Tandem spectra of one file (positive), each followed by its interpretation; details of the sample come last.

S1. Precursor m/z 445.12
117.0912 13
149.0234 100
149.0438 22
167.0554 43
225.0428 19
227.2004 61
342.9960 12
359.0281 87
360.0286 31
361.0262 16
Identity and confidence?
Low-mass fragments fit 117.0912 C6H13O2+. No confident formula. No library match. Retention 3065 s.

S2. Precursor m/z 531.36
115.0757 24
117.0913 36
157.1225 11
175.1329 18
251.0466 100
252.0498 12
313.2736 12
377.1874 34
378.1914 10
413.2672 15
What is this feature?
Low-mass fragments fit 117.0913 C6H13O2+, 115.0757 C6H11O2+. No confident formula. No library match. Retention 3066 s.

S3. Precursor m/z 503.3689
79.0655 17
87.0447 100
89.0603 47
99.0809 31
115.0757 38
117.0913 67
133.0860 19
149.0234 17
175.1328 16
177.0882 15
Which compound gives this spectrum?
Low-mass fragments fit 117.0913 C6H13O2+, 115.0757 C6H11O2+, 99.0809 C6H11O+, 89.0603 C4H9O2+, 87.0447 C4H7O2+. Often a marker: 89.0603 (polyethylene glycol unit); isomers are possible. No confident formula. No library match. Retention 3066 s.

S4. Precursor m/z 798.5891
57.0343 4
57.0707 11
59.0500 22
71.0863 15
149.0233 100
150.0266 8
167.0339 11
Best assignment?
Low-mass fragments fit 71.0863 C5H11+, 59.0500 C3H7O+, 57.0707 C4H9+. No confident formula. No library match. Retention 3067 s.

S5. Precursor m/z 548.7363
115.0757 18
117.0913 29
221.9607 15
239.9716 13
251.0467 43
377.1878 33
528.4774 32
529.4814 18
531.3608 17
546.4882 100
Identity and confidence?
Low-mass fragments fit 117.0913 C6H13O2+, 115.0757 C6H11O2+. No confident formula. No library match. Retention 3068 s.

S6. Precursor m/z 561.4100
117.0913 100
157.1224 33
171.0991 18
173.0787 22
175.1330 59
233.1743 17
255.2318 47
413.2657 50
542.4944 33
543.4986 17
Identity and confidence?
Low-mass fragments fit 117.0913 C6H13O2+. No confident formula. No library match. Retention 3069 s.

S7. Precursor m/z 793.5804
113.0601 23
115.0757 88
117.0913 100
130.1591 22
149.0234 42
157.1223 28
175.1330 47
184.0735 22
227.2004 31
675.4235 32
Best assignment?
Low-mass fragments fit 130.1591 C8H20N+, 117.0913 C6H13O2+, 115.0757 C6H11O2+, 113.0601 C6H9O2+. No confident formula. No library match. Retention 3070 s.

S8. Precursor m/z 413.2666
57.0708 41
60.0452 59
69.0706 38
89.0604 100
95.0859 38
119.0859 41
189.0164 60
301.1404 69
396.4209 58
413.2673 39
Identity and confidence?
Low-mass fragments fit 119.0859 C9H11+, 95.0859 C7H11+, 89.0604 C4H9O2+, 69.0706 C5H9+, 60.0452 C2H6NO+. Often a marker: 89.0604 (polyethylene glycol unit); isomers are possible. No confident formula. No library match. Retention 3071 s.

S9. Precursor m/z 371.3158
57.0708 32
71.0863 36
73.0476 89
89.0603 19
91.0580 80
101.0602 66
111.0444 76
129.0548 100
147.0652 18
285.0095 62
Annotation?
Low-mass fragments fit 129.0548 C6H9O3+, 111.0444 C6H7O2+, 101.0602 C5H9O2+, 89.0603 C4H9O2+, 71.0863 C5H11+. Often a marker: 89.0603 (polyethylene glycol unit); isomers are possible. No confident formula. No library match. Retention 3071 s.

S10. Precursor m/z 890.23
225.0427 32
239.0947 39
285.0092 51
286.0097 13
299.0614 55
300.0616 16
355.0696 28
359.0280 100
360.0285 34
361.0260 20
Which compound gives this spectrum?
Likely siloxane background ion. (p = 0.95). Retention 3075 s.

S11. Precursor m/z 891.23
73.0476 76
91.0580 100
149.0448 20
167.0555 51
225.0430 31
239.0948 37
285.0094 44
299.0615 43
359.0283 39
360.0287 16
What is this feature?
Likely siloxane background ion. (p = 0.95). Retention 3076 s.

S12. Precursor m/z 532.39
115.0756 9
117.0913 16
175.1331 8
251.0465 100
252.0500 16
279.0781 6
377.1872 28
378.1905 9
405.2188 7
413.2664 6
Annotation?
Low-mass fragments fit 117.0913 C6H13O2+, 115.0756 C6H11O2+. No confident formula. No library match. Retention 3080 s.

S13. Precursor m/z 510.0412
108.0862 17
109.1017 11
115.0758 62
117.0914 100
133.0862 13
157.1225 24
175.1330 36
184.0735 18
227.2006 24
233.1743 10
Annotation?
Low-mass fragments fit 117.0914 C6H13O2+, 115.0758 C6H11O2+, 109.1017 C8H13+. No confident formula. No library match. Retention 3080 s.

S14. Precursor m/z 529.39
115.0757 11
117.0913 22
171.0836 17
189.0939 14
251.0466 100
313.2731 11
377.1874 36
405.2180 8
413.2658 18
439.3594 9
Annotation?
Low-mass fragments fit 117.0913 C6H13O2+, 115.0757 C6H11O2+. No confident formula. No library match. Retention 3081 s.

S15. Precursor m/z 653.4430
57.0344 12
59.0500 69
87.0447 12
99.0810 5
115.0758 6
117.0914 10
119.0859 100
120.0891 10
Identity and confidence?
Low-mass fragments fit 119.0859 C9H11+, 117.0914 C6H13O2+, 115.0758 C6H11O2+, 87.0447 C4H7O2+, 59.0500 C3H7O+. No confident formula. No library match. Retention 3082 s.

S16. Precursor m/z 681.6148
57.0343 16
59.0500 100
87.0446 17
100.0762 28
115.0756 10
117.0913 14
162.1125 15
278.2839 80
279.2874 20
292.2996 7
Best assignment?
Low-mass fragments fit 117.0913 C6H13O2+, 115.0756 C6H11O2+, 100.0762 C5H10NO+, 87.0446 C4H7O2+, 59.0500 C3H7O+, 57.0343 C3H5O+. No confident formula. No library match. Retention 3082 s.

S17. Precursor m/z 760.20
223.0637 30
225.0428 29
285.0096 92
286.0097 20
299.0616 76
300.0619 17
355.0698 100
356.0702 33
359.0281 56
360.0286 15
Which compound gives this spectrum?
Likely siloxane background ion. (p = 0.95). Retention 3085 s.

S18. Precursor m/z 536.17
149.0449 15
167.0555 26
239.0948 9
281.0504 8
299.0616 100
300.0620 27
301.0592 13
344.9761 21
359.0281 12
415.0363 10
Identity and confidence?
Likely siloxane background ion. (p = 0.95). Retention 3085 s.

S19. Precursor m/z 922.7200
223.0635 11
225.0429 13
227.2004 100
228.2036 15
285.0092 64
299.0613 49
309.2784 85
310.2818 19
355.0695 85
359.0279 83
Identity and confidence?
Likely siloxane background ion. (p = 0.95). Retention 3087 s.

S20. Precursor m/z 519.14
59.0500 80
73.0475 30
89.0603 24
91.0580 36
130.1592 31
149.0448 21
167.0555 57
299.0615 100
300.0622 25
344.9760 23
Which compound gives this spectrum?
Likely siloxane background ion. (p = 0.95). Retention 3087 s.

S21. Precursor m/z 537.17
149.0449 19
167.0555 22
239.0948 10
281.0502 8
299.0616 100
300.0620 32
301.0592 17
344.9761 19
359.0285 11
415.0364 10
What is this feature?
Likely siloxane background ion. (p = 0.95). Retention 3089 s.

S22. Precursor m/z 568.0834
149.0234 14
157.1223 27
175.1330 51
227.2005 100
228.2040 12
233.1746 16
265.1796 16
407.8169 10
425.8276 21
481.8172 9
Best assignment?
No confident formula. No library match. Retention 3089 s.

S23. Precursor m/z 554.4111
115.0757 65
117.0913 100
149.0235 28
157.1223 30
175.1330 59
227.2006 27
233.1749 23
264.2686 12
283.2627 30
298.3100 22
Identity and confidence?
Low-mass fragments fit 117.0913 C6H13O2+, 115.0757 C6H11O2+. No confident formula. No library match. Retention 3092 s.

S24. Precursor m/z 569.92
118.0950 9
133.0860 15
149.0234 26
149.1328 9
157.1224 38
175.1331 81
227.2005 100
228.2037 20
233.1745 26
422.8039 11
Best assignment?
Low-mass fragments fit 149.1328 C11H17+. No confident formula. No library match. Retention 3092 s.

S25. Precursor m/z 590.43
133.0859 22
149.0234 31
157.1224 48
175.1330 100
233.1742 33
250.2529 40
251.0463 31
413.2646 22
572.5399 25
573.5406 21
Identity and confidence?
No confident formula. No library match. Retention 3093 s.

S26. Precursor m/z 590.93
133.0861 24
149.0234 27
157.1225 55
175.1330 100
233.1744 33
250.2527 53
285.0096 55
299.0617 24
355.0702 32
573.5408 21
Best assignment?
No confident formula. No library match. Retention 3095 s.

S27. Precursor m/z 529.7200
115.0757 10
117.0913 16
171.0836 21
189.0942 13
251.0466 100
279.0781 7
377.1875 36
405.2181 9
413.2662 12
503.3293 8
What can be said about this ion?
Low-mass fragments fit 117.0913 C6H13O2+, 115.0757 C6H11O2+. No confident formula. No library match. Retention 3095 s.

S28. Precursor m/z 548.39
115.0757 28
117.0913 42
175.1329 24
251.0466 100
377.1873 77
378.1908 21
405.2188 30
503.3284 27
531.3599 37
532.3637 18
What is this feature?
Low-mass fragments fit 117.0913 C6H13O2+, 115.0757 C6H11O2+. No confident formula. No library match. Retention 3096 s.

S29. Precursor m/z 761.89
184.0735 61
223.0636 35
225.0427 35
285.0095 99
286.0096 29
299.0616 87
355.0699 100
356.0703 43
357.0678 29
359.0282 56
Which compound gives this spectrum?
Likely siloxane background ion. (p = 0.95). Retention 3097 s.

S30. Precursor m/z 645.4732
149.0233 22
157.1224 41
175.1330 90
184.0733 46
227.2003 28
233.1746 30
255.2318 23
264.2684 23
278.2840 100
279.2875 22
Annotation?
No confident formula. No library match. Retention 3100 s.

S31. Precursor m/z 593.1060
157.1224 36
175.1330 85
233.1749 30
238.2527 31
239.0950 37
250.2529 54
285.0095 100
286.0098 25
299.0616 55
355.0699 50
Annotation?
Likely siloxane background ion. (p = 0.95). Retention 3100 s.

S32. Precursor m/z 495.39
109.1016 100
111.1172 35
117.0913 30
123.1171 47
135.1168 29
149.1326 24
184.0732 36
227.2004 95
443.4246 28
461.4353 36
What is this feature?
Low-mass fragments fit 149.1326 C11H17+, 135.1168 C10H15+, 123.1171 C9H15+, 117.0913 C6H13O2+, 111.1172 C8H15+, 109.1016 C8H13+. No confident formula. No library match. Retention 3102 s.

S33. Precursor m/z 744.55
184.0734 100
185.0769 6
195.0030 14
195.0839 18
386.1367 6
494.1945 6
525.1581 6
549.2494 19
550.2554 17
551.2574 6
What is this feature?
Likely siloxane background ion. A better scan would help confirm this. (p = 0.93). Retention 3102 s.

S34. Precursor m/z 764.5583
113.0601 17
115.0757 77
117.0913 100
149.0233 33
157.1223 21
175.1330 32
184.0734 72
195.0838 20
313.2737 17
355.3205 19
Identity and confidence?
Low-mass fragments fit 117.0913 C6H13O2+, 115.0757 C6H11O2+, 113.0601 C6H9O2+. No confident formula. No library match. Retention 3102 s.

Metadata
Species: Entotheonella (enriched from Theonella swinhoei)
Acquired on: Q Exactive
Dataset: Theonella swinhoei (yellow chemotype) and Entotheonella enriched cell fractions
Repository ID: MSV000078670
